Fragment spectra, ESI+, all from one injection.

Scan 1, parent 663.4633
57.0704; 6 (C4H9+)
71.0859; 7 (C5H11+)
87.0441; 8 (C4H7O2+)
89.0597; 25 (C4H9O2+)
133.0860; 13 (C6H13O3+)
142.0863; 13
154.0864; 25
177.1127; 4 (C8H17O4+)
482.3844; 6
663.4660; 100 (precursor)
ID: Best ion formula, uncertain: C33H68NaO11+. This ion alone may not settle the call. Estimated probability 0.55. Elutes at 4.5 min.

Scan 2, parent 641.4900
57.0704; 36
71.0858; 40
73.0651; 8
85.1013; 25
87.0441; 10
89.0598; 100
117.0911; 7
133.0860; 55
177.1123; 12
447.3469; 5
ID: Fragments with one fitting formula: 89.0598 C4H9O2+, 87.0441 C4H7O2+, 85.1013 C6H13+, 71.0858 C5H11+, 57.0704 C4H9+. Elutes at 4.6 min.

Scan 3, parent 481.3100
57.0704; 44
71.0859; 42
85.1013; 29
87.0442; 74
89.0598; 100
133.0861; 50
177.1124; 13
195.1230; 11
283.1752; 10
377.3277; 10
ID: Fragments with one fitting formula: 89.0598 C4H9O2+, 87.0442 C4H7O2+, 85.1013 C6H13+, 71.0859 C5H11+, 57.0704 C4H9+. Elutes at 5.0 min.

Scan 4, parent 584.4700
57.0704; 43 (C4H9+)
71.0858; 49 (C5H11+)
85.1013; 35 (C6H13+)
87.0441; 10 (C4H7O2+)
89.0598; 100 (C4H9O2+)
103.0390; 26 (C4H7O3+)
117.0910; 5 (C6H13O2+)
133.0860; 64 (C6H13O3+)
177.1122; 19 (C8H17O4+)
371.2278; 6 (C16H35O9+)
ID: [M+NH4]+ of C30H62O9; a weak lead is CCCCCCCCCCCCCCOCCOCCOCCOCCOCCOCCOCCOCCO or something close to it. Class: Organooxygen compounds. Estimated probability 0.59. Elutes at 4.7 min.
Ranked candidates for C30H62O9 [M+NH4]+: CCCCCCCCCCCCCCOCCOCCOCCOCCOCCOCCOCCOCCO: 0.59; something else: 0.41

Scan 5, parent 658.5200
57.0704; 30 (C4H9+)
71.0858; 34 (C5H11+)
73.0652; 9 (C4H9O+)
85.1014; 23 (C6H13+)
87.0442; 23 (C4H7O2+)
89.0598; 100
117.0909; 7 (C6H13O2+)
133.0860; 54
177.1123; 14
447.3479; 9
ID: Best ion formula, uncertain: C37H72NO8+. The call may need more than this one scan. Estimated probability 0.64. Elutes at 4.8 min.
Ranked candidates for C37H68O8 [M+NH4]+: CCCCC(CC)C(=O)OCC(COC(=O)C(CC)CCCC)(COC(=O)C(CC)CCCC)COC(=O)C(CC)CCCC: 0.23; CCCC(CCC)C(=O)OCC(COC(=O)C(CCC)CCC)(COC(=O)C(CCC)CCC)COC(=O)C(CCC)CCC: 0.07; something else: 0.70

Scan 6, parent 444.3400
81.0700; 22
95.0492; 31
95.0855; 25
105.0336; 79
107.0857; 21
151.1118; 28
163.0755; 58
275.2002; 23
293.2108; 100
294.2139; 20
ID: Fragments with one fitting formula: 107.0857 C8H11+, 95.0855 C7H11+, 81.0700 C6H9+. Elutes at 4.2 min.

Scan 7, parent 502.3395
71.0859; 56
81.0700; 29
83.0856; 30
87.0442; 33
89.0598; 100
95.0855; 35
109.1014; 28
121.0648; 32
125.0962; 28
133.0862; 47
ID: Fragments with one fitting formula: 109.1014 C8H13+, 95.0855 C7H11+, 89.0598 C4H9O2+, 87.0442 C4H7O2+, 83.0856 C6H11+, 81.0700 C6H9+, 71.0859 C5H11+. Tentative formulas, best first: C26H48NO8+ 0.22. Elutes at 4.2 min.

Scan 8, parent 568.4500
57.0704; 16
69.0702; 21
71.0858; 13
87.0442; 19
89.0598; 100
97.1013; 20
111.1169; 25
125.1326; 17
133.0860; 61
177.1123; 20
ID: Fragments with one fitting formula: 125.1326 C9H17+, 111.1169 C8H15+, 97.1013 C7H13+, 89.0598 C4H9O2+, 87.0442 C4H7O2+, 71.0858 C5H11+, 69.0702 C5H9+, 57.0704 C4H9+. Elutes at 4.4 min.

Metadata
Species: Homo sapiens
Acquired on: Q Exactive
Material: oral cavity swab
Time: day 1
Method: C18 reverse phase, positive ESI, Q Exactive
Extract: ethanol-water (9:1)
